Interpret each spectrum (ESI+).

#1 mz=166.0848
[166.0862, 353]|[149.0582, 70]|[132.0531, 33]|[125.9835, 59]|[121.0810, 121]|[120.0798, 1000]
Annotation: Tentative composition C7H13NNaO2+. A better scan would help confirm this. Retention 43 s.

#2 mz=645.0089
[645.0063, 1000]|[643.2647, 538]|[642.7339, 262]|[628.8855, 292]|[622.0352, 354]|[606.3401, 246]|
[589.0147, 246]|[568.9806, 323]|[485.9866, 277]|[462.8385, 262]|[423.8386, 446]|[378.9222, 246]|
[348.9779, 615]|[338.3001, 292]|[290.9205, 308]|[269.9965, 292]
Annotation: Reads as inorganic or metal-containing ion. Confidence 0.65. Retention 59 s.

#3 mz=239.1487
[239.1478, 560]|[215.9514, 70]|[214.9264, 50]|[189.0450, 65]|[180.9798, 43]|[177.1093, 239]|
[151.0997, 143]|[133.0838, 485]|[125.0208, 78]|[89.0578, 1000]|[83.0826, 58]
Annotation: Composition C10H23O6+; not identified further. A better scan would help confirm this. Much of the strong signal is not assigned to this ion. Retention 103 s.

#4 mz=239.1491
[239.1491, 817] <C10H23O6+ (precursor)>|[216.9188, 53]|[213.8999, 76]|[195.1186, 51]|[195.0339, 58]|[186.9641, 41]|
[178.1145, 61]|[177.1118, 259] <C8H17O4+ (*CCOCCOCCOCCO)>|[171.9295, 66]|[168.9263, 41]|[168.0728, 79]|[152.0968, 63]|
[133.0855, 1000] <C6H13O3+ (*CCOCCOCCO)>|[89.0583, 733]
Annotation: [M+H]+ of C10H22O6, probably pentaethylene glycol, OCCOCCOCCOCCOCCO. Class: Organooxygen compounds. A better scan would help confirm this. Confidence 0.86. Retention 105 s.
Structure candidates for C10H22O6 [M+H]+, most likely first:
  pentaethylene glycol, OCCOCCOCCOCCOCCO: 0.86
  none of these: 0.14

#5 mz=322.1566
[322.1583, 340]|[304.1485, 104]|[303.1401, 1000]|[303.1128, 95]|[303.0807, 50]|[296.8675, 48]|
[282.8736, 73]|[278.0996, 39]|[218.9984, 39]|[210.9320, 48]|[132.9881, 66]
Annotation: Tentative composition C19H20N3O2+. A better scan would help confirm this. Retention 121 s.

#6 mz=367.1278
[358.3745, 58]|[354.9785, 45]|[345.8708, 69]|[339.0312, 54]|[338.0252, 83]|[322.1280, 340]|
[321.1220, 1000] <C19H17N2O3+>|[321.0333, 65]|[308.8760, 45]|[300.8239, 67]|[278.0895, 43]|[277.0855, 105] <C18H13O3+>|
[277.0408, 63]|[271.1122, 67]|[254.8830, 87]|[251.0747, 49]|[250.9454, 54]|[233.0726, 130]|
[227.0137, 69]|[223.1507, 51]|[219.2040, 60]|[209.1273, 47]|[207.0525, 112] <C10H9NO4+•>|[206.9803, 45]|
[204.0646, 43] <C11H10NO3+>|[202.0307, 63]|[189.0500, 63] <C6H9N2O5+>|[189.0333, 65]|[179.0262, 78]|[178.0008, 45]|
[173.0639, 85]|[168.0268, 67]|[167.9341, 60]|[163.0215, 51]|[107.0500, 63]|[99.9886, 51]
Annotation: Tentative composition C20H19N2O5+. A better scan would help confirm this. Confidence 0.82. Retention 127 s.

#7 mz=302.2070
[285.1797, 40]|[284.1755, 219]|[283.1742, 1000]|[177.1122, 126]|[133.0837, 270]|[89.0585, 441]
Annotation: Probably not a sample metabolite as such: magnesium adduct ion, MgC16H31O2Na+. Confidence 0.53. Retention 128 s.

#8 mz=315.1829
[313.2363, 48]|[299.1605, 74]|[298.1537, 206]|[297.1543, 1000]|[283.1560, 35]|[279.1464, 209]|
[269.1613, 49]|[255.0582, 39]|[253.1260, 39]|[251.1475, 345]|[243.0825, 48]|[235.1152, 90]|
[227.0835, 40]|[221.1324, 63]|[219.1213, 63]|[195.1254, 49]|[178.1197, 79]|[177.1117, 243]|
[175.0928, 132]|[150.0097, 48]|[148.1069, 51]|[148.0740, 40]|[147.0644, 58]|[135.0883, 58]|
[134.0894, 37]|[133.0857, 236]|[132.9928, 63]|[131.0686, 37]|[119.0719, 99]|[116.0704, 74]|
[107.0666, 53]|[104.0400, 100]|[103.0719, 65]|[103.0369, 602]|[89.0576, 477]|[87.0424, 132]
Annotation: Probably not a sample metabolite as such: magnesium adduct ion, MgC15H31O3S+. Confidence 0.50. Retention 129 s.

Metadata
Species: Homo sapiens
Acquired on: maXis impact HD
Preparation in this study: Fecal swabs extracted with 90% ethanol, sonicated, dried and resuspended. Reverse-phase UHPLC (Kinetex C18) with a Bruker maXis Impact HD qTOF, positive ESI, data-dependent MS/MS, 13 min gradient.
Extract: 90% ethanol-water
Material: stool (fecal swab)
Method: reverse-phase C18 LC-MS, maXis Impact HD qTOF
Title: American Gut Phase 1 - Metabolomics
Repository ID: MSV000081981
